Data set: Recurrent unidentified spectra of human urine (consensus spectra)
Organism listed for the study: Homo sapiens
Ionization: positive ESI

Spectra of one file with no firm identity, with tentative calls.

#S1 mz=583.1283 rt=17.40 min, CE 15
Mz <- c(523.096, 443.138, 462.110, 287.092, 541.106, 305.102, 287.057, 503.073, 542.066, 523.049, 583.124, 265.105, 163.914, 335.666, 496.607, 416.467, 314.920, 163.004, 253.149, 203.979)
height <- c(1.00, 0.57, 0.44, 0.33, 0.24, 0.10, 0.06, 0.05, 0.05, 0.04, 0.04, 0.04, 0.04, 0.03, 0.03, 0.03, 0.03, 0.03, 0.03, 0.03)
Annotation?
No confident formula. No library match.

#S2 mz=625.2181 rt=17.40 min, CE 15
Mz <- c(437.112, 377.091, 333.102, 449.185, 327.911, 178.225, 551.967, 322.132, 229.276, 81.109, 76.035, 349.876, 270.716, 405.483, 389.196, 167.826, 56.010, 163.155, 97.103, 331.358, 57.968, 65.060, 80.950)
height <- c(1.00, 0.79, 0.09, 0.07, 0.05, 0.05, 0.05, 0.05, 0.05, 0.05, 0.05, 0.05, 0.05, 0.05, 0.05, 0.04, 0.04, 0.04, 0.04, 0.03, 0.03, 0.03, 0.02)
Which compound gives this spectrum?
Candidate ion formulas, none certain: C35H33N2O9+ 0.10. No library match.

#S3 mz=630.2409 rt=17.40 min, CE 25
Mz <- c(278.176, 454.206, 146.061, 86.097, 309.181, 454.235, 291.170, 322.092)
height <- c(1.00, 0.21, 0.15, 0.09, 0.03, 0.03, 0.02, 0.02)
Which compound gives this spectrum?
Best ion formula, uncertain: C28H40NO15+.
Annotated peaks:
- 86.097 C5H12N+
- 146.061 C9H8NO+
- 278.176 C16H24NO3+

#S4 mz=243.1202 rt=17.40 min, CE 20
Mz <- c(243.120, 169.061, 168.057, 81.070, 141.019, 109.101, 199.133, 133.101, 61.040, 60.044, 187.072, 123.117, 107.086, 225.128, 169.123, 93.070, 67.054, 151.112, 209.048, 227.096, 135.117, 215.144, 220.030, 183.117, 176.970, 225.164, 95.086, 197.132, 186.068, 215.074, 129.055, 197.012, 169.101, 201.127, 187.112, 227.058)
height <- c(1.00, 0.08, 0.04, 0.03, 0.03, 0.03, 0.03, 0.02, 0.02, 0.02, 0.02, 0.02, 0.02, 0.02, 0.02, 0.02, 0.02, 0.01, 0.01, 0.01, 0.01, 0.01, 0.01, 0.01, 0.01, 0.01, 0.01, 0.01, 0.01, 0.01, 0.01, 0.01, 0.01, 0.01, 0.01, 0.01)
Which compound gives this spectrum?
By mass alone: 169.101 C13H13+, 169.061 C7H9N2O3+, 133.101 C10H13+, 107.086 C8H11+, 93.070 C7H9+, 81.070 C6H9+, 67.054 C5H7+, 60.044 C2H6NO+. No confident formula. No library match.

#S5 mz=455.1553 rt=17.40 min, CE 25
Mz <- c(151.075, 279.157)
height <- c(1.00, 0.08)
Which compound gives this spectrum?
Likely formula C21H26O11 ([M+H]+, ion C21H27O11+). Another ion of the same compound would help confirm this.
Annotated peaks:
- 151.075 C9H11O2+

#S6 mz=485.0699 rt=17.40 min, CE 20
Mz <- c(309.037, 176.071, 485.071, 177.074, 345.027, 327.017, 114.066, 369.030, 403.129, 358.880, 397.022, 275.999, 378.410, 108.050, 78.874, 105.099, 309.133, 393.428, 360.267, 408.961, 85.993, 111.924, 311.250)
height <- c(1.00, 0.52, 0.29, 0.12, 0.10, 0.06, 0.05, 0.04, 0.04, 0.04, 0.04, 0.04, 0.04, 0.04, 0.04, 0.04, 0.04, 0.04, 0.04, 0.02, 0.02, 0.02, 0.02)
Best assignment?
[M+Na]+ of C21H18O12; probably Kaempferol 3-glucuronide, O=C(O)C1OC(Oc2c(-c3ccc(O)cc3)oc3cc(O)cc(O)c3c2=O)C(O)C(O)C1O or a near isomer. Class: Flavonoids. Another ion of the same compound would help confirm this.
Annotated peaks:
- 309.037 C15H10NaO6+ (loss of C6H8O6)
- 485.071 C21H18NaO12+ (precursor)

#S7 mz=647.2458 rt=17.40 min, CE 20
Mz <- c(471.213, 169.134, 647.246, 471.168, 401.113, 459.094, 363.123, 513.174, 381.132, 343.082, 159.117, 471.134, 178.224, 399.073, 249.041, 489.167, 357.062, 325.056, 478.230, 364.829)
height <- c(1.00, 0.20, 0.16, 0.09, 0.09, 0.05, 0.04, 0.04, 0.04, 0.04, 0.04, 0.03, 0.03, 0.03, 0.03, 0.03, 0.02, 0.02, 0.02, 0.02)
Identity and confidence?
Neutral losses: C6H8O6 to 471.213. By mass alone: 169.134 C9H17N2O+. No confident formula. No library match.

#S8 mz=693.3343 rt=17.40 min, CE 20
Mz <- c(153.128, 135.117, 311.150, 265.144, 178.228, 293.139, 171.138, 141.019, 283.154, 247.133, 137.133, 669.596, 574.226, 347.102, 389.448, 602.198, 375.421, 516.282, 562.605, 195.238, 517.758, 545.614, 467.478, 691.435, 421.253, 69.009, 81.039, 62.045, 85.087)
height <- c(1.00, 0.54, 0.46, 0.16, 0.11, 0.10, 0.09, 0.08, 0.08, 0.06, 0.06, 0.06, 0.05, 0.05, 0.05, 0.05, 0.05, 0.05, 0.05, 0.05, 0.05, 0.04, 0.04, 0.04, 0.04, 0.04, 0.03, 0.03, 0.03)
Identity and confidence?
Best ion formula, uncertain: C32H53O16+.
Annotated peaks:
- 135.117 C10H15+
- 137.133 C10H17+
- 141.019 C6H5O4+
- 153.128 C10H17O+
- 171.138 C10H19O2+
- 247.133 C15H19O3+
- 265.144 C15H21O4+
- 283.154 C15H23O5+
- 293.139 C16H21O5+
- 311.150 C16H23O6+

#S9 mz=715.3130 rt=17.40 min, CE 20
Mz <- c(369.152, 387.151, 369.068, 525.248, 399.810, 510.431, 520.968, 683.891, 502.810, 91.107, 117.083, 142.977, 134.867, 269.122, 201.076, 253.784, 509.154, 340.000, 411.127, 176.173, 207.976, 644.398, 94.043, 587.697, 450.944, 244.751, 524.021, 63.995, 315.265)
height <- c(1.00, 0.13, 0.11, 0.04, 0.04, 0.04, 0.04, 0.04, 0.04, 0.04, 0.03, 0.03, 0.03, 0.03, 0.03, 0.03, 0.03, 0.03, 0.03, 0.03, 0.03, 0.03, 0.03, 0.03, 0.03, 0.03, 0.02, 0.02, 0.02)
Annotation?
Best ion formula, uncertain: C32H52NaO16+.
Annotated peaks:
- 369.152 C16H26NaO8+
- 387.151 C14H27O12+
- 525.248 C30H37O8+ (loss of C2H15NaO8)

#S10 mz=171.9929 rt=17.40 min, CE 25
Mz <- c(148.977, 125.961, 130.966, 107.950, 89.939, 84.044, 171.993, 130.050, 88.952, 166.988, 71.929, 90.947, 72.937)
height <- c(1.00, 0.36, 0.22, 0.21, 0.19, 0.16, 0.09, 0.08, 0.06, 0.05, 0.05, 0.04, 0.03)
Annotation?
Likely inorganic or metal-containing ion.

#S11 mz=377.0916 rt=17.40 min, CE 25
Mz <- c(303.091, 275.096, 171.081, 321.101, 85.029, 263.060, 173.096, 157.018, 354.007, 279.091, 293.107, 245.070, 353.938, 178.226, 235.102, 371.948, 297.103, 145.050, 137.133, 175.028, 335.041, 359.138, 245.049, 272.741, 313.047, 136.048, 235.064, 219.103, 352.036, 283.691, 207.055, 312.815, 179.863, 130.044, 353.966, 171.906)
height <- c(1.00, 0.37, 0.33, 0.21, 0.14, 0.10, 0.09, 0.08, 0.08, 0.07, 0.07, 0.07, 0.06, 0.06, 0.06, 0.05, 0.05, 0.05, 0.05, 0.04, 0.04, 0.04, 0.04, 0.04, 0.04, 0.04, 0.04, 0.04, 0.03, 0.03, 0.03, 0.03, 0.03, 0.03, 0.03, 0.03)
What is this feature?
Likely metal adduct ion.

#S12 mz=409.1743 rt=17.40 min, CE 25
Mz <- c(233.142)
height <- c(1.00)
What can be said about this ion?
Best ion formula, uncertain: C19H28NaO8+. The selected precursor is its M+2 isotope peak.

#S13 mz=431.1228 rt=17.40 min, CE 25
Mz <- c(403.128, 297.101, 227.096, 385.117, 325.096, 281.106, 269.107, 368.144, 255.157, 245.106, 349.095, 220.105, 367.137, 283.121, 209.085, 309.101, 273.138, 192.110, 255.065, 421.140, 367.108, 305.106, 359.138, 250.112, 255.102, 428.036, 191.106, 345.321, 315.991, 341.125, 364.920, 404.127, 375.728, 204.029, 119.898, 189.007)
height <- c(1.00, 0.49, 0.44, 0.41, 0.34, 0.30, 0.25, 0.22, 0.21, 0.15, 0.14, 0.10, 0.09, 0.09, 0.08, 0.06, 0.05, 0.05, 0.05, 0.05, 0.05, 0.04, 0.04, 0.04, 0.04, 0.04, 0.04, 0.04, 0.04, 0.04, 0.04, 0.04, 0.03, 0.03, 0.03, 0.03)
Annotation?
Neutral losses: CO to 403.128, CH2O2 to 385.117. No confident formula. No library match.

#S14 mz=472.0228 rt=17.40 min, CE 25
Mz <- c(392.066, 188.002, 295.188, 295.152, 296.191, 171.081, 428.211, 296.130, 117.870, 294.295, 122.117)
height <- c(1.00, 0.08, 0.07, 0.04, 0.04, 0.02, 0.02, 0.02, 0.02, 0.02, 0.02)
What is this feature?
Likely formula C16H14F3N3O5S2 ([M+Na]+, ion C16H14F3N3NaO5S2+). Class: Benzimidazoles. A better scan would help confirm this.
Annotated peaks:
- 188.002 C6H6NO4S+
- 392.066 C16H14F3N3NaO2S+ (loss of SO3)
Ranked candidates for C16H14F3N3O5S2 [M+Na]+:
- Cc1c(OCC(F)(F)F)ccnc1CSc1nc2c(OS(=O)(=O)O)cccc2[nH]1 35%
- Cc1c(OCC(F)(F)F)ccnc1CSc1nc2ccc(OS(=O)(=O)O)cc2[nH]1 12%
- other 53%

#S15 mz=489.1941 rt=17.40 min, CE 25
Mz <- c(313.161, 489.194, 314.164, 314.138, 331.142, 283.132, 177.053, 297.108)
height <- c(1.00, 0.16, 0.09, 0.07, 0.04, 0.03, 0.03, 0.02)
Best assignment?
Neutral losses: C6H8O6 to 313.161. Candidate ion formulas, none certain: C25H28F3N4OS+ 0.34. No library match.

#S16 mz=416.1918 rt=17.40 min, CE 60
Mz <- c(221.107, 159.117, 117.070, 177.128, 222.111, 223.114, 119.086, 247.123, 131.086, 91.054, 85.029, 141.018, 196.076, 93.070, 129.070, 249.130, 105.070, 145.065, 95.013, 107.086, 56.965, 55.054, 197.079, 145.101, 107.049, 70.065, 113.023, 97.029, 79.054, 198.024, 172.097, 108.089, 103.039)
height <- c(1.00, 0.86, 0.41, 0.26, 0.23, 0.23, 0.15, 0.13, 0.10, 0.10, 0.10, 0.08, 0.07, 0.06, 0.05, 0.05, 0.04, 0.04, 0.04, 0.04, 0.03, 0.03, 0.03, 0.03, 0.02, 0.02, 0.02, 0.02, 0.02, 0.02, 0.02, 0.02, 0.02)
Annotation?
Likely formula C19H26O9 ([M+NH4]+, ion C19H30NO9+). A better scan would help confirm this.
Annotated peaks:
- 85.029 C4H5O2+
- 91.054 C7H7+
- 93.070 C7H9+
- 105.070 C8H9+
- 117.070 C9H9+
- 119.086 C9H11+
- 129.070 C10H9+
- 131.086 C10H11+
- 141.018 C6H5O4+
- 159.117 C12H15+
- 177.128 C12H17O+
- 196.076 C13H10NO+
